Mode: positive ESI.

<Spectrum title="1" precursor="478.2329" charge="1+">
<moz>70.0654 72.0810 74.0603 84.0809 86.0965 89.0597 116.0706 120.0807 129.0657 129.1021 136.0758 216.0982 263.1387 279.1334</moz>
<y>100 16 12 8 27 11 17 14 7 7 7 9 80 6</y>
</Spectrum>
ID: Tentative composition C27H32N3O5+. (p = 0.57). Retention 2.4 min.
Assigned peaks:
70.0654 C4H8N+
72.0810 C4H10N+
74.0603 C3H8NO+
84.0809 C5H10N+
86.0965 C5H12N+
116.0706 C5H10NO2+
120.0807 C8H10N+
129.0657 C5H9N2O2+
129.1021 C6H13N2O+
136.0758 C8H10NO+
216.0982 C8H14N3O4+
263.1387 C14H19N2O3+
279.1334 C14H19N2O4+

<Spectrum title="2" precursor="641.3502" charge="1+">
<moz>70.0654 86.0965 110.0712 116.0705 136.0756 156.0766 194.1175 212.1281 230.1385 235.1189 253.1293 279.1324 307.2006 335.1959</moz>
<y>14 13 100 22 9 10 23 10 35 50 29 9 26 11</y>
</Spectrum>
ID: Fragments with one fitting formula: 156.0766 C6H10N3O2+, 136.0756 C8H10NO+, 116.0705 C5H10NO2+, 110.0712 C5H8N3+, 86.0965 C5H12N+, 70.0654 C4H8N+. Retention 2.1 min.

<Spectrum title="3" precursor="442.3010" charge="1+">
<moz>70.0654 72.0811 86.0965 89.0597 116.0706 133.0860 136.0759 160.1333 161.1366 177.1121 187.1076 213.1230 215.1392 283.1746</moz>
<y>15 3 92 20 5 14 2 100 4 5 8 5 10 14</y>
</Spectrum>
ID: Ranked ion formulas (unconfirmed): C20H44NO9+ (75% of fragment height). Assuming C20H44NO9+: fragment formulas: 283.1746 C12H27O7+, 177.1121 C8H17O4+, 160.1333 C8H18NO2+, 133.0860 C6H13O3+, 89.0597 C4H9O2+. Retention 1.4 min.

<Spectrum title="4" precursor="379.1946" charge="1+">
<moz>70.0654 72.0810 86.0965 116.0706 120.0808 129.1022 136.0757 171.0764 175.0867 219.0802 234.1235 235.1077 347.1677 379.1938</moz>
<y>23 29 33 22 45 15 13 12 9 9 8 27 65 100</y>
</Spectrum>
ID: Losses from the precursor: CH4O to 347.1677. Fragments with one fitting formula: 171.0764 C7H11N2O3+, 136.0757 C8H10NO+, 129.1022 C6H13N2O+, 120.0808 C8H10N+, 116.0706 C5H10NO2+, 86.0965 C5H12N+, 72.0810 C4H10N+, 70.0654 C4H8N+. Retention 2.2 min.

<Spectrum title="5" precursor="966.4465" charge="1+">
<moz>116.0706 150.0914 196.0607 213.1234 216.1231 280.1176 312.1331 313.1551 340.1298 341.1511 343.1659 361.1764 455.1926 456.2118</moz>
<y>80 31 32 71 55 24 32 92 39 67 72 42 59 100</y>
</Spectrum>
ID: Fragments with one fitting formula: 150.0914 C9H12NO+, 116.0706 C5H10NO2+. Retention 1.2 min.

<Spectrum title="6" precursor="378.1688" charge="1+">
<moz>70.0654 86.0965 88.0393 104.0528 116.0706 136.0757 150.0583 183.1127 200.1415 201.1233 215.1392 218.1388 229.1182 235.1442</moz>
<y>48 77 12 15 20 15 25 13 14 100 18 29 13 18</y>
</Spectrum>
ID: Likely formula C15H27N3O6S ([M+H]+, ion C15H28N3O6S+). Class: Polypeptides. (p = 0.87). Retention 1.9 min.
Assigned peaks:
70.0654 C4H8N+
86.0965 C5H12N+
88.0393 C3H6NO2+
104.0528 C4H10NS+
116.0706 C5H10NO2+
136.0757 C8H10NO+
150.0583 C5H12NO2S+
183.1127 C9H15N2O2+
201.1233 C9H17N2O3+
215.1392 C10H19N2O3+
218.1388 C10H20NO4+
229.1182 C10H17N2O4+
235.1442 C13H19N2O2+
Chance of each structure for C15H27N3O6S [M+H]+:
10% Asp-Leu-Met, CSCCC(NC(=O)C(CC(C)C)NC(=O)C(N)CC(=O)O)C(=O)O
90% something else

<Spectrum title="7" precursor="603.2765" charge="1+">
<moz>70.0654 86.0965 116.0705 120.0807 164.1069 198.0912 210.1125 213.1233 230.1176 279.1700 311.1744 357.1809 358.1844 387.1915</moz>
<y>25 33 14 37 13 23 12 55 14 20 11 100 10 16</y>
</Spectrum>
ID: Losses from the precursor: C12H20O10 to 279.1700. Fragments with one fitting formula: 164.1069 C10H14NO+, 120.0807 C8H10N+, 116.0705 C5H10NO2+, 86.0965 C5H12N+, 70.0654 C4H8N+. Retention 2.2 min.

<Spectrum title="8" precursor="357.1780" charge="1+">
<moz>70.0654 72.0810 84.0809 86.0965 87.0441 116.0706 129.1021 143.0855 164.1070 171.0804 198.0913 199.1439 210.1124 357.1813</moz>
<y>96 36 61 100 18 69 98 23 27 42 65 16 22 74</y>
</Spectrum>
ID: Fragments with one fitting formula: 164.1070 C10H14NO+, 143.0855 C11H11+, 129.1021 C6H13N2O+, 116.0706 C5H10NO2+, 87.0441 C4H7O2+, 86.0965 C5H12N+, 84.0809 C5H10N+, 72.0810 C4H10N+, 70.0654 C4H8N+. Ranked ion formulas (unconfirmed): C15H25N4O6+ (97% of fragment height). Retention 2.8 min.

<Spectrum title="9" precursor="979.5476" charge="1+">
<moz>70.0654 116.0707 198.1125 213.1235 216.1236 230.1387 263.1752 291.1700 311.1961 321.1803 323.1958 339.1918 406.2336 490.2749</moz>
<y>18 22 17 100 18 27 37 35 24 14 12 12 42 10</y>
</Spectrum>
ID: Fragments with one fitting formula: 116.0707 C5H10NO2+, 70.0654 C4H8N+. Retention 1.4 min.

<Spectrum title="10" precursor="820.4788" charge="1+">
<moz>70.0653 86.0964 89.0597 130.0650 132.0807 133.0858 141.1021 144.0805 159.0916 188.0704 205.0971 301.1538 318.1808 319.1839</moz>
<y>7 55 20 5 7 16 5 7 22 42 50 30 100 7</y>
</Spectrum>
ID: Fragments with one fitting formula: 159.0916 C10H11N2+, 144.0805 C10H10N+, 132.0807 C9H10N+, 89.0597 C4H9O2+, 86.0964 C5H12N+, 70.0653 C4H8N+. Retention 2.9 min.

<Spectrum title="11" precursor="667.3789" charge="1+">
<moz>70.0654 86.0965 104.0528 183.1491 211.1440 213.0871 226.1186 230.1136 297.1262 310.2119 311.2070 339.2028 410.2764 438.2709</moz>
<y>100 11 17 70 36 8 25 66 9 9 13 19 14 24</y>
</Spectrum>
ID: Fragments with one fitting formula: 86.0965 C5H12N+, 70.0654 C4H8N+. Retention 2.4 min.

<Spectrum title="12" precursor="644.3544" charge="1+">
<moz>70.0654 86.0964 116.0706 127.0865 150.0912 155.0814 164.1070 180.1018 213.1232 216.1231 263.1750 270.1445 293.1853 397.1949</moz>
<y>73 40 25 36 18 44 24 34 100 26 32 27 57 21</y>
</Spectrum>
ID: Fragments with one fitting formula: 164.1070 C10H14NO+, 155.0814 C7H11N2O2+, 150.0912 C9H12NO+, 127.0865 C6H11N2O+, 116.0706 C5H10NO2+, 86.0964 C5H12N+, 70.0654 C4H8N+. Retention 2.4 min.

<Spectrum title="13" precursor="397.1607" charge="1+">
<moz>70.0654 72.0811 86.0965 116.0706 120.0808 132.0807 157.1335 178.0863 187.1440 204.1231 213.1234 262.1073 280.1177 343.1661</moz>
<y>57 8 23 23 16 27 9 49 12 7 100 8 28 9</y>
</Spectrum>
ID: Fragments with one fitting formula: 157.1335 C8H17N2O+, 132.0807 C9H10N+, 120.0808 C8H10N+, 116.0706 C5H10NO2+, 86.0965 C5H12N+, 72.0811 C4H10N+, 70.0654 C4H8N+. Ranked ion formulas (unconfirmed): C18H25N2O8+ (93% of fragment height). Retention 1.3 min.

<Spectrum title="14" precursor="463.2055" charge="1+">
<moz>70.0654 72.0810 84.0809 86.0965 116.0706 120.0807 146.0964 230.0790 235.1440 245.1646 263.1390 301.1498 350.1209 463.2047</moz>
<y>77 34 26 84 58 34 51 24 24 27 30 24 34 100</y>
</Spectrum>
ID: Fragments with one fitting formula: 146.0964 C10H12N+, 120.0807 C8H10N+, 116.0706 C5H10NO2+, 86.0965 C5H12N+, 84.0809 C5H10N+, 72.0810 C4H10N+, 70.0654 C4H8N+. Retention 2.3 min.

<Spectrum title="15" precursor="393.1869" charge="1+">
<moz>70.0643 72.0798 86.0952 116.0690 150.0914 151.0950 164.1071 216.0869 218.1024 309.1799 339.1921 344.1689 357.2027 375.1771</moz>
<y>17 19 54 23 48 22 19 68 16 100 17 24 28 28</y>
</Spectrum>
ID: Losses from the precursor: H2O to 375.1771. Fragments with one fitting formula: 164.1071 C10H14NO+, 150.0914 C9H12NO+. Retention 1.3 min.

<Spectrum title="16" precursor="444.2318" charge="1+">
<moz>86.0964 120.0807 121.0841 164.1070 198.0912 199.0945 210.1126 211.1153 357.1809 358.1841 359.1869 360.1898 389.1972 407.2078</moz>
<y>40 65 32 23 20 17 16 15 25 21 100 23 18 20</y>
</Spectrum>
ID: Fragments with one fitting formula: 164.1070 C10H14NO+, 120.0807 C8H10N+, 86.0964 C5H12N+. Retention 2.7 min.

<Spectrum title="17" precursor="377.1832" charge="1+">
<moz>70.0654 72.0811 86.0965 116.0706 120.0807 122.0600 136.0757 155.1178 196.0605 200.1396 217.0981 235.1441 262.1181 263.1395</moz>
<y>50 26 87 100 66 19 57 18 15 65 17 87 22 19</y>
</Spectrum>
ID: Fragments with one fitting formula: 155.1178 C8H15N2O+, 136.0757 C8H10NO+, 122.0600 C7H8NO+, 120.0807 C8H10N+, 116.0706 C5H10NO2+, 86.0965 C5H12N+, 72.0811 C4H10N+, 70.0654 C4H8N+. Retention 1.3 min.

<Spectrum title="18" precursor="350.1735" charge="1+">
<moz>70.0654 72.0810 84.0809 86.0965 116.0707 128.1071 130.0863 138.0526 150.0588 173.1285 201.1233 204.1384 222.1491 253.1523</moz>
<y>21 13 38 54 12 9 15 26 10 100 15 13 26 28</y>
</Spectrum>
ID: Likely formula C14H27N3O5S ([M+H]+, ion C14H28N3O5S+). Class: Carboxylic acids and derivatives. (p = 0.95). Retention 1.2 min.
Assigned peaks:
70.0654 C4H8N+
72.0810 C4H10N+
84.0809 C5H10N+
86.0965 C5H12N+
116.0707 C5H10NO2+
128.1071 C7H14NO+
130.0863 C6H12NO2+
150.0588 C5H12NO2S+
173.1285 C8H17N2O2+
201.1233 C9H17N2O3+
204.1384 C13H18NO+
222.1491 C13H20NO2+
Chance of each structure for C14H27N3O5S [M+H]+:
30% Ser-Ile-Met, CCC(C)C(NC(=O)C(N)CO)C(=O)NC(CCSC)C(=O)O
16% Ser-Leu-Met, CSCCC(NC(=O)C(CC(C)C)NC(=O)C(N)CO)C(=O)O
54% something else

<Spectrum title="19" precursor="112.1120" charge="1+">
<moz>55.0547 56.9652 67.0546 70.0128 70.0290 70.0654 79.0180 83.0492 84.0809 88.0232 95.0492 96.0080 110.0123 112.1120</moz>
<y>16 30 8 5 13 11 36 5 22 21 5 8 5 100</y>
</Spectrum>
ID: The ion is C7H14N+. Retention 1.9 min.

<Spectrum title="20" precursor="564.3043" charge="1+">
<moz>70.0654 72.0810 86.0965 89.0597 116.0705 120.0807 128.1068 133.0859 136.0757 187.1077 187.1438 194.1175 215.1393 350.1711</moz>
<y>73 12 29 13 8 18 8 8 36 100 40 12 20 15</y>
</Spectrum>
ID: Tentative composition C28H48NNaO7P+. The call may need more than this one scan. (p = 0.54). Retention 2.4 min.
Assigned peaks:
70.0654 C4H8N+
72.0810 C4H10N+
86.0965 C5H12N+
116.0705 C5H10NO2+
120.0807 C8H10N+
128.1068 C7H14NO+
136.0757 C8H10NO+
194.1175 C11H16NO2+

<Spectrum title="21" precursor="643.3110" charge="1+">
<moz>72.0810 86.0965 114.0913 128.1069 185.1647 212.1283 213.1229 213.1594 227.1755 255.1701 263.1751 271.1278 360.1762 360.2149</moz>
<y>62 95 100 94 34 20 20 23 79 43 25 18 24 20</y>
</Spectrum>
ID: Fragments with one fitting formula: 128.1069 C7H14NO+, 114.0913 C6H12NO+, 86.0965 C5H12N+, 72.0810 C4H10N+. Retention 1.9 min.

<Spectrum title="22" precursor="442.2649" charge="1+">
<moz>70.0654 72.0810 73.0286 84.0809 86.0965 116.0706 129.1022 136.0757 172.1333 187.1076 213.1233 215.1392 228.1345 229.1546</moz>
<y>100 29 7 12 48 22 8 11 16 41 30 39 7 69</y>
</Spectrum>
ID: Tentative composition C20H36N5O6+. This ion alone may not settle the call. (p = 0.57). Retention 1.7 min.
Assigned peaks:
70.0654 C4H8N+
72.0810 C4H10N+
73.0286 C3H5O2+
84.0809 C5H10N+
86.0965 C5H12N+
116.0706 C5H10NO2+
129.1022 C6H13N2O+
136.0757 C8H10NO+
172.1333 C9H18NO2+
187.1076 C8H15N2O3+
213.1233 C10H17N2O3+
215.1392 C10H19N2O3+
228.1345 C10H18N3O3+
229.1546 C11H21N2O3+

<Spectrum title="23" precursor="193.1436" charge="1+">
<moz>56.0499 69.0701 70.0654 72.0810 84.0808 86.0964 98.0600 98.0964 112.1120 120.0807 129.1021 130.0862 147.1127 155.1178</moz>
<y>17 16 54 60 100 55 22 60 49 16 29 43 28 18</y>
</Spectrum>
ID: Fragments with one fitting formula: 147.1127 C6H15N2O2+, 120.0807 C8H10N+, 112.1120 C7H14N+, 98.0964 C6H12N+, 86.0964 C5H12N+, 84.0808 C5H10N+, 72.0810 C4H10N+, 70.0654 C4H8N+, 56.0499 C3H6N+. Ranked ion formulas (unconfirmed): C10H17N4+ (66% of fragment height). Retention 2.1 min.

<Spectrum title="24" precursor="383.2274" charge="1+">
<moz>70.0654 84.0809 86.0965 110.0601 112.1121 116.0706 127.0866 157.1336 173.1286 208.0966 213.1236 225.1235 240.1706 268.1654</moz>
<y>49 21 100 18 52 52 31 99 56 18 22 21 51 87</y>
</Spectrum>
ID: Likely formula C18H30N4O5 ([M+H]+, ion C18H31N4O5+). (p = 0.78). Retention 1.7 min.
Assigned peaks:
70.0654 C4H8N+
84.0809 C5H10N+
86.0965 C5H12N+
110.0601 C6H8NO+
112.1121 C7H14N+
116.0706 C5H10NO2+
127.0866 C6H11N2O+
157.1336 C8H17N2O+
173.1286 C8H17N2O2+
208.0966 C11H14NO3+
213.1236 C10H17N2O3+
225.1235 C11H17N2O3+
240.1706 C12H22N3O2+
268.1654 C13H22N3O3+

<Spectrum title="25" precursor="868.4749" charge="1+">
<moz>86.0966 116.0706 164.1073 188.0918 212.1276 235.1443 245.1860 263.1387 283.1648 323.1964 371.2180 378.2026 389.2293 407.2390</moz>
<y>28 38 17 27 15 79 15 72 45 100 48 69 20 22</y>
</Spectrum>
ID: Fragments with one fitting formula: 164.1073 C10H14NO+, 116.0706 C5H10NO2+, 86.0966 C5H12N+. Retention 1.5 min.

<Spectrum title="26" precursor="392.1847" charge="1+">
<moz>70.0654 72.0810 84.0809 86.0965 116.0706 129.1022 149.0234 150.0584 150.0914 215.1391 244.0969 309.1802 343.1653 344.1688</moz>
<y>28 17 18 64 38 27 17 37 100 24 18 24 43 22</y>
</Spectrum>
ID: Likely formula C16H29N3O6S ([M+H]+, ion C16H30N3O6S+). (p = 0.84). Retention 1.4 min.
Assigned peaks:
70.0654 C4H8N+
72.0810 C4H10N+
84.0809 C5H10N+
86.0965 C5H12N+
116.0706 C5H10NO2+
129.1022 C6H13N2O+
149.0234 C8H5O3+
150.0584 C5H12NO2S+
150.0914 C9H12NO+
215.1391 C10H19N2O3+
309.1802 C16H25N2O4+ loss of H5NO2S
Chance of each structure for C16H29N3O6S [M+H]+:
11% Glu-Leu-Met, CSCCC(NC(=O)C(CC(C)C)NC(=O)C(N)CCC(=O)O)C(=O)O
10% Leu-Glu-Met, CSCCC(NC(=O)C(CCC(=O)O)NC(=O)C(N)CC(C)C)C(=O)O
5% Glu-Ile-Met, CCC(C)C(NC(=O)C(N)CCC(=O)O)C(=O)NC(CCSC)C(=O)O
4% CSCCC(NC(=O)C(CC(C)C)NC(=O)CCC(N)C(=O)O)C(=O)O (in silico)
70% something else

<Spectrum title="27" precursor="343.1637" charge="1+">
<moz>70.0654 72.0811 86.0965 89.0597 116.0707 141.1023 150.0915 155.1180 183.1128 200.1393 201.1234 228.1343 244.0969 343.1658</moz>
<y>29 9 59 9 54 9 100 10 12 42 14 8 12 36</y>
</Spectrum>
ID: Fragments with one fitting formula: 155.1180 C8H15N2O+, 150.0915 C9H12NO+, 141.1023 C7H13N2O+, 116.0707 C5H10NO2+, 89.0597 C4H9O2+, 86.0965 C5H12N+, 72.0811 C4H10N+, 70.0654 C4H8N+. Ranked ion formulas (unconfirmed): C19H23N2O4+ (88% of fragment height). Retention 1.1 min.

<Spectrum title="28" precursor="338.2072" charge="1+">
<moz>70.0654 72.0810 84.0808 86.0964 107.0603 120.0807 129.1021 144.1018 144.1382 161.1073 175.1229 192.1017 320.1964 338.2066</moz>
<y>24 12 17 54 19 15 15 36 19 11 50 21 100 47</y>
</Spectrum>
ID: Tentative composition C17H28N3O4+. A better scan would help confirm this. (p = 0.78). Retention 2.8 min.
Assigned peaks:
70.0654 C4H8N+
72.0810 C4H10N+
84.0808 C5H10N+
86.0964 C5H12N+
107.0603 C6H7N2+
120.0807 C8H10N+
129.1021 C6H13N2O+
144.1018 C7H14NO2+
144.1382 C8H18NO+
161.1073 C10H13N2+
175.1229 C11H15N2+
192.1017 C11H14NO2+
320.1964 C17H26N3O3+ loss of H2O
338.2066 C17H28N3O4+ (precursor)

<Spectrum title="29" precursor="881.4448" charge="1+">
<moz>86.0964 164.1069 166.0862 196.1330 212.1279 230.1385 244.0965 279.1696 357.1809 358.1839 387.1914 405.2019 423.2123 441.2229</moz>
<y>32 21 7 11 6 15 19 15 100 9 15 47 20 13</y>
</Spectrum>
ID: Fragments with one fitting formula: 164.1069 C10H14NO+, 86.0964 C5H12N+. Retention 2.6 min.

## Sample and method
Sample origin: Homo sapiens
MS platform: Q Exactive
Study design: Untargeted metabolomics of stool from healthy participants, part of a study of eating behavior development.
Extract: ethanol-water (9:1)
Material: stool
Clinical group: healthy
Method: C18 RP-UHPLC, Q Exactive, positive mode
Study: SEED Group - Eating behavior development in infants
